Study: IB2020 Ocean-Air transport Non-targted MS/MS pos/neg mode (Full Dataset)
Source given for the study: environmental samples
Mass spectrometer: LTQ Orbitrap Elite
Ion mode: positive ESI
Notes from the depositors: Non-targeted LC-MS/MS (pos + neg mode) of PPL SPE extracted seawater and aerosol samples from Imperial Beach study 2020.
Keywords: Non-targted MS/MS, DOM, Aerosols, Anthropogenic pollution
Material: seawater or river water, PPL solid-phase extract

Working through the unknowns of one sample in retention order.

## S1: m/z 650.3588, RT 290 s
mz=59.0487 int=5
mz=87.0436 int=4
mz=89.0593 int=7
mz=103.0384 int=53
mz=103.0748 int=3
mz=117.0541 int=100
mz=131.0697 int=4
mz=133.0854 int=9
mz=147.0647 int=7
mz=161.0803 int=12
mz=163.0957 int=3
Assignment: [M+NH4]+ of C27H52O16, probably COC(=O)COCCOCCOCCOCCOCCOCCOCCOCCOCCOCCOCCOCC(=O)O. Likely class: Carboxylic acids and derivatives.
Candidates for C27H52O16 [M+NH4]+, with the chance of each: COC(=O)COCCOCCOCCOCCOCCOCCOCCOCCOCCOCCOCCOCC(=O)O: 71% | none of these: 29%
Annotated peaks: 59.0487 C3H7O+ | 87.0436 C4H7O2+ | 89.0593 C4H9O2+ | 103.0384 C4H7O3+ | 117.0541 C5H9O3+ | 131.0697 C6H11O3+ | 133.0854 C6H13O3+ | 147.0647 C6H11O4+ | 161.0803 C7H13O4+

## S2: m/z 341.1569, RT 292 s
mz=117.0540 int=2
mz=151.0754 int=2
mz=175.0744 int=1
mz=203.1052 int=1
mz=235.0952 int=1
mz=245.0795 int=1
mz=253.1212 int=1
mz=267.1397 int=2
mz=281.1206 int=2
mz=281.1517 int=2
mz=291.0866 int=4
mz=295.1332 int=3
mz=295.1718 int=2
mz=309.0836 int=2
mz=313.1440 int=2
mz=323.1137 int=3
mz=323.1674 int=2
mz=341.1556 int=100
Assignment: Tentative composition C15H26NaO7+. This ion alone may not settle the call.

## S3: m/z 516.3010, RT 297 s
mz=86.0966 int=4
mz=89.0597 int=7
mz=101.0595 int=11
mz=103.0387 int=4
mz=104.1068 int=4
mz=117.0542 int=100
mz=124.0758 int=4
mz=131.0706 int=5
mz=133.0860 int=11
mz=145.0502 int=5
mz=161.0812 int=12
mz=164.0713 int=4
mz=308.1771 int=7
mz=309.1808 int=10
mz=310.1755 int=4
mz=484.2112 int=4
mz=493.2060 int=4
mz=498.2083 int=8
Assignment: Likely formula C22H42O12 ([M+NH4]+, ion C22H46NO12+). Likely class: Carboxylic acids and derivatives. A better scan would help confirm this.
Candidates for C22H42O12 [M+NH4]+, with the chance of each: CCOC(=O)CCOCCOCCOCCOCCOCCOCCOCCOCC(=O)OC: 42% | none of these: 58%
Annotated peaks: 89.0597 C4H9O2+ | 101.0595 C5H9O2+ | 117.0542 C5H9O3+ | 131.0706 C6H11O3+ | 133.0860 C6H13O3+ | 161.0812 C7H13O4+

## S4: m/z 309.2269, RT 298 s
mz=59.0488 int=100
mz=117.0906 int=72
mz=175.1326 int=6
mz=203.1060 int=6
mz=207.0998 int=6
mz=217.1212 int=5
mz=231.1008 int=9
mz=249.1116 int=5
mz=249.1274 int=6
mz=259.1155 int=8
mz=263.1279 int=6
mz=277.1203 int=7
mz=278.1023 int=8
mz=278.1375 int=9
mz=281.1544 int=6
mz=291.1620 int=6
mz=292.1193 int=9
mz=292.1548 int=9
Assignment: Likely PPG (5), CC(O)COC(C)COC(C)COC(C)COC(C)CO or a close isomer (C15H32O6, [M+H]+). A better scan would help confirm this.
Candidates for C15H32O6 [M+H]+, with the chance of each: PPG (5), CC(O)COC(C)COC(C)COC(C)COC(C)CO: 43% | CC(O)COC(C)COCC(C)OCC(C)OCC(C)O: 8% | CC(O)COCC(C)OC(C)COCC(C)OC(C)CO: 3% | none of these: 46%
Annotated peaks: 59.0488 C3H7O+ | 117.0906 C6H13O2+ loss of C9H20O4 | 175.1326 C9H19O3+ loss of C6H14O3

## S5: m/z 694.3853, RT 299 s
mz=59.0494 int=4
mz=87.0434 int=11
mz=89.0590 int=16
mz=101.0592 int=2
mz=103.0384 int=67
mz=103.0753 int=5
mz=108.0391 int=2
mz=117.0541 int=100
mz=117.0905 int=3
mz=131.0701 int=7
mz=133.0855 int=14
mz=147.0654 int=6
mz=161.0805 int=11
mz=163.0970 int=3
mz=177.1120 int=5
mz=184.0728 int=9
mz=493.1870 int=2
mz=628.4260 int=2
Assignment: [M+NH4]+ of C29H56O17; best candidate, uncertain: COC(=O)COCCOCCOCCOCCOCCOCCOCCOCCOCCOCCOCCOCCOCC(=O)O. Likely class: Carboxylic acids and derivatives.
Candidates for C29H56O17 [M+NH4]+, with the chance of each: COC(=O)COCCOCCOCCOCCOCCOCCOCCOCCOCCOCCOCCOCCOCC(=O)O: 61% | none of these: 39%
Annotated peaks: 59.0494 C3H7O+ | 87.0434 C4H7O2+ | 89.0590 C4H9O2+ | 103.0384 C4H7O3+ | 103.0753 C5H11O2+ | 117.0541 C5H9O3+ | 131.0701 C6H11O3+ | 133.0855 C6H13O3+ | 147.0654 C6H11O4+ | 161.0805 C7H13O4+ | 177.1120 C8H17O4+

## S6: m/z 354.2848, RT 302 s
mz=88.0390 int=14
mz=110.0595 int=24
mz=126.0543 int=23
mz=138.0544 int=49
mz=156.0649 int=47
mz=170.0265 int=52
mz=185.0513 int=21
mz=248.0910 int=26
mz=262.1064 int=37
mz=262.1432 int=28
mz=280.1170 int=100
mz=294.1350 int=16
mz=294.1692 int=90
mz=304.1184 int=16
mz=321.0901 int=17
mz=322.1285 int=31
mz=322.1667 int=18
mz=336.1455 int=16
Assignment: Composition C17H40NO6+; not identified further. A better scan would help confirm this.

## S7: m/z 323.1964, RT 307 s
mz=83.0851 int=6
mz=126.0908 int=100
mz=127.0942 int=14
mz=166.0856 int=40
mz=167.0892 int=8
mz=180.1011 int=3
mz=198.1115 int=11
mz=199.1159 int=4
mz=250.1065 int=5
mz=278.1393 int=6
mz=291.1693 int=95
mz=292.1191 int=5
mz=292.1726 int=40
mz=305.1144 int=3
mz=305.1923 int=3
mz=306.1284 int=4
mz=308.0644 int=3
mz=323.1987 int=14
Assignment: Likely formula C17H26N2O4 ([M+H]+, ion C17H27N2O4+).
Annotated peaks: 83.0851 C6H11+ | 126.0908 C7H12NO+ loss of C10H15NO3 | 166.0856 C9H12NO2+ loss of C8H15NO2 | 198.1115 C10H16NO3+ loss of C7H11NO | 250.1065 C13H16NO4+ loss of C4H11N | 291.1693 C16H23N2O3+ loss of CH4O | 323.1987 C17H27N2O4+ (precursor)

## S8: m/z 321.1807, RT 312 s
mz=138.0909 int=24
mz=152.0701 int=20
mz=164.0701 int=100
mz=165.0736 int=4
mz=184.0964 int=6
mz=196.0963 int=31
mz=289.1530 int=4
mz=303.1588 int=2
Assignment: Composition C17H25N2O4+; not identified further. A better scan would help confirm this.
Annotated peaks: 138.0909 C8H12NO+ loss of C9H13NO3 | 152.0701 C8H10NO2+ loss of C9H15NO2 | 164.0701 C9H10NO2+ loss of C8H15NO2 | 184.0964 C9H14NO3+ loss of C8H11NO | 196.0963 C10H14NO3+ loss of C7H11NO
